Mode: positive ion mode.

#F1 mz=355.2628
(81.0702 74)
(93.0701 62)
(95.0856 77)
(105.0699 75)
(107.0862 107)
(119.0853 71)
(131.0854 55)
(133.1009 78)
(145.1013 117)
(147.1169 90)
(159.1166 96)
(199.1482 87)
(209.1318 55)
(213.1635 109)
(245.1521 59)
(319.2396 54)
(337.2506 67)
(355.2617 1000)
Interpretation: By mass alone: 159.1166 C12H15+, 147.1169 C11H15+, 145.1013 C11H13+, 133.1009 C10H13+, 131.0854 C10H11+, 119.0853 C9H11+, 107.0862 C8H11+, 105.0699 C8H9+, 95.0856 C7H11+, 93.0701 C7H9+, 81.0702 C6H9+. No confident formula. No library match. It comes off at 7.4 min.

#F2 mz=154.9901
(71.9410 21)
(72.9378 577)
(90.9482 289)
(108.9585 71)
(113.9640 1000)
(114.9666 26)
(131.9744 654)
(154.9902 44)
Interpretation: Reads as inorganic or metal-containing ion. It comes off at 7.8 min.

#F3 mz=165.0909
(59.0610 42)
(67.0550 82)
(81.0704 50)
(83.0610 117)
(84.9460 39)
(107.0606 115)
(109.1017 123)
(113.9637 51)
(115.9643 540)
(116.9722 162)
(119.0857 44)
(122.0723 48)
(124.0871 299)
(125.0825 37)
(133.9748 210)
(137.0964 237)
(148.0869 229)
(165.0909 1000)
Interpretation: Tentative composition C10H13O2+. It comes off at 8.0 min.

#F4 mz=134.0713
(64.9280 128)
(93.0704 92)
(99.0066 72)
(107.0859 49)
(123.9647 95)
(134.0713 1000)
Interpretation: Tentative composition C7H8N3+. It comes off at 8.3 min.

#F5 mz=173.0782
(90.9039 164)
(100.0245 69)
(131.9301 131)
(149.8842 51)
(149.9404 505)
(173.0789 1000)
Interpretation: Reads as inorganic or metal-containing ion. This scan alone may not settle the call. It comes off at 8.1 min.

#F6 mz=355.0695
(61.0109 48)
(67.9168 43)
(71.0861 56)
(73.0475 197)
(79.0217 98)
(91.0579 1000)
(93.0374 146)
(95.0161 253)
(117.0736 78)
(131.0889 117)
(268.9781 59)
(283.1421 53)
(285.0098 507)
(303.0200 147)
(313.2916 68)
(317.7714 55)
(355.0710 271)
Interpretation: Reads as siloxane background ion. This scan alone may not settle the call. It comes off at 8.2 min.

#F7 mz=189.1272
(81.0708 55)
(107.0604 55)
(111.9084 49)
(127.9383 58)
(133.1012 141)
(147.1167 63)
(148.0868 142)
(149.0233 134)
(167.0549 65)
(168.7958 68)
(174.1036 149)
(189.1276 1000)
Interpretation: Tentative composition C13H17O+. It comes off at 7.7 min.

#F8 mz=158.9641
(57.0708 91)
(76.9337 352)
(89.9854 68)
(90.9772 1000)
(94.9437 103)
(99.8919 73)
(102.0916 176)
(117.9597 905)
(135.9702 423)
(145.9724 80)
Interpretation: Reads as inorganic or metal-containing ion. It comes off at 8.1 min.

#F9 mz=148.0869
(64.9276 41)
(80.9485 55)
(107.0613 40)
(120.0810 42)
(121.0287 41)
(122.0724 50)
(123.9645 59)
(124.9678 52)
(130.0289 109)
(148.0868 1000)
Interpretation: Tentative composition C8H10N3+. It comes off at 8.1 min.

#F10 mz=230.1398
(77.1055 44)
(82.0659 60) = C5H8N+
(107.0081 57)
(124.0867 100) = C6H10N3+
(148.0865 104) = C8H10N3+ loss of C4H6N2
(151.0757 175)
(173.1083 57) = C11H13N2+ loss of CH3N3
(230.1400 1000) = precursor
Interpretation: The ion is C12H16N5+. This scan alone may not settle the call. It comes off at 7.3 min.

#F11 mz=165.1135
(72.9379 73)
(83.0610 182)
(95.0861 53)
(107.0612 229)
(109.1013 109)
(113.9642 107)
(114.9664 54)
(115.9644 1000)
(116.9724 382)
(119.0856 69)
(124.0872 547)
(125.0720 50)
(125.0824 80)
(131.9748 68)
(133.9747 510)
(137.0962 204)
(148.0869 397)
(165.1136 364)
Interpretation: Tentative composition C8H13N4+. It comes off at 8.0 min.

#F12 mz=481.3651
(98.0489 25)
(191.1048 121) = C10H16NaO2+
(292.2242 47)
(308.2704 28)
(313.2502 63) = C20H34NaO+
(329.2469 149)
(402.2949 31)
(427.1927 37)
(481.3671 1000) = precursor
Interpretation: Tentative composition C30H50NaO3+. This scan alone may not settle the call. It comes off at 7.4 min.

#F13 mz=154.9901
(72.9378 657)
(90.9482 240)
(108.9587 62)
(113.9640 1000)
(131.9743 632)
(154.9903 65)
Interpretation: Reads as inorganic or metal-containing ion. It comes off at 8.3 min.

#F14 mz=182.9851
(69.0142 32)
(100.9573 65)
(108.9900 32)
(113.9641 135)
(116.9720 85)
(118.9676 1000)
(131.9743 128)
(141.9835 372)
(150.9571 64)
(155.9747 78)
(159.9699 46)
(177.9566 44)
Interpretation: Reads as inorganic or metal-containing ion. It comes off at 8.0 min.

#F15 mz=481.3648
(191.1042 106) = C10H16NaO2+
(268.8462 67)
(273.1821 104) = C16H26NaO2+
(310.7533 76)
(329.2456 272) = C20H34NaO2+
(477.9362 67)
(481.3664 1000) = precursor
Interpretation: Tentative composition C30H50NaO3+. This scan alone may not settle the call. It comes off at 7.9 min.

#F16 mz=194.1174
(58.0660 143) = C3H8N+
(71.9410 20)
(111.9681 25)
(112.9671 47)
(129.9789 27)
(135.0442 560) = C8H7O2+ loss of C3H9N
(194.1175 1000) = precursor
Interpretation: [M]+ of C11H16NO2; best candidate, uncertain: (4-carboxyphenyl)methyl-trimethylazanium, C[N+](C)(C)Cc1ccc(C(=O)O)cc1. It comes off at 7.9 min.
Structure candidates for C11H16NO2 [M]+, most likely first: (4-carboxyphenyl)methyl-trimethylazanium, C[N+](C)(C)Cc1ccc(C(=O)O)cc1, p=0.58 | (3-carboxyphenyl)methyl-trimethylazanium, C[N+](C)(C)Cc1cccc(C(=O)O)c1, p=0.06 | something else, p=0.36

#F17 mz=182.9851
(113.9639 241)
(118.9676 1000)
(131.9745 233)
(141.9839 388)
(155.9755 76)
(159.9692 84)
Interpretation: Reads as inorganic or metal-containing ion. It comes off at 7.5 min.

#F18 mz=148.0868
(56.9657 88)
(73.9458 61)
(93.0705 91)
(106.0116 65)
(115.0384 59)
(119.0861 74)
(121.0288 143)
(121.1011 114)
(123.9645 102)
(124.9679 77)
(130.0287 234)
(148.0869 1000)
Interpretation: Tentative composition C8H10N3+. This scan alone may not settle the call. It comes off at 7.6 min.

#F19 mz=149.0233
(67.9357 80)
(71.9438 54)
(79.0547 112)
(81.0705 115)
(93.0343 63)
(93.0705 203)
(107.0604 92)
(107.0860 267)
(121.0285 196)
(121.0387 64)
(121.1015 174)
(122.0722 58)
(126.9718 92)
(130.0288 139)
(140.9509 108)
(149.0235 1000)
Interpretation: Tentative composition C8H5O3+. It comes off at 7.8 min.

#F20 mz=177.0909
(58.0660 49)
(72.9378 24)
(77.9397 20)
(79.9985 21)
(91.0547 60) = C7H7+ loss of C4H6O2
(113.9638 57)
(119.0495 124) = C8H7O+ loss of C3H6O
(121.0653 100) = C8H9O+ loss of C3H4O
(121.1014 38) = C9H13+ loss of C2O2
(131.0852 33) = C10H11+ loss of CH2O2
(131.9744 45)
(149.0963 224) = C10H13O+ loss of CO
(153.9366 31)
(159.0806 44) = C11H11O+ loss of H2O
(162.0670 29) = C10H10O2+•
(177.0910 1000) = precursor
Interpretation: C11H13O2+; most likely C11H12O2 as [M+H]+. No structure assigned. It comes off at 7.9 min.

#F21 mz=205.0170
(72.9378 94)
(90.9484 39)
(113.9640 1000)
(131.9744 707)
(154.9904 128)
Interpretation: Reads as inorganic or metal-containing ion. It comes off at 7.6 min.

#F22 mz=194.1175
(50.0194 18)
(54.8938 15)
(58.0659 144) = C3H8N+
(107.0490 25) = C7H7O+ loss of C4H9NO
(127.0950 27)
(135.0441 581) = C8H7O2+ loss of C3H9N
(136.0480 24)
(149.0596 22)
(194.1175 1000) = precursor
Interpretation: [M]+ of C11H16NO2; best candidate, uncertain: (4-carboxyphenyl)methyl-trimethylazanium, C[N+](C)(C)Cc1ccc(C(=O)O)cc1. It comes off at 7.4 min.
Structure candidates for C11H16NO2 [M]+, most likely first: (4-carboxyphenyl)methyl-trimethylazanium, C[N+](C)(C)Cc1ccc(C(=O)O)cc1, p=0.57 | (3-carboxyphenyl)methyl-trimethylazanium, C[N+](C)(C)Cc1cccc(C(=O)O)c1, p=0.06 | something else, p=0.37

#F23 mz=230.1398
(58.0661 43) = C3H8N+
(74.0741 30)
(99.9616 35)
(124.0869 75) = C6H10N3+
(139.1269 38)
(148.0871 123) = C8H10N3+ loss of C4H6N2
(174.2180 35)
(230.1400 1000) = precursor
Interpretation: Tentative composition C12H16N5+. It comes off at 8.4 min.

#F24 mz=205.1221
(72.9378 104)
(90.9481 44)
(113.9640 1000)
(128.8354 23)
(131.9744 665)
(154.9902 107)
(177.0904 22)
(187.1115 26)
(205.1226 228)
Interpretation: Reads as inorganic or metal-containing ion. It comes off at 7.4 min.

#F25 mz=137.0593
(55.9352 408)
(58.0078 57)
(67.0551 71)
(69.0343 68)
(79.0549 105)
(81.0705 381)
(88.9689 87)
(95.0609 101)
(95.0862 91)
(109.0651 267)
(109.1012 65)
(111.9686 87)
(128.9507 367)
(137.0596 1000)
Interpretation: The ion is C8H9O2+. It comes off at 7.9 min.

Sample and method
Species: Rattus norvegicus
Acquired on: Q Exactive
Strain: Sprague Dawley
Method: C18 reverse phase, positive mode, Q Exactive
Material: feces
Latitude and longitude as deposited: 42.06 N, 87.67 W
Time: time point 4
Treatment: prebiotic diet (GOS and polydextrose)
Extract: methanol-water methanol-water (1:1)
Sleep: sleep deprivation
Study: ONR Primary - Stool and Plasma
MassIVE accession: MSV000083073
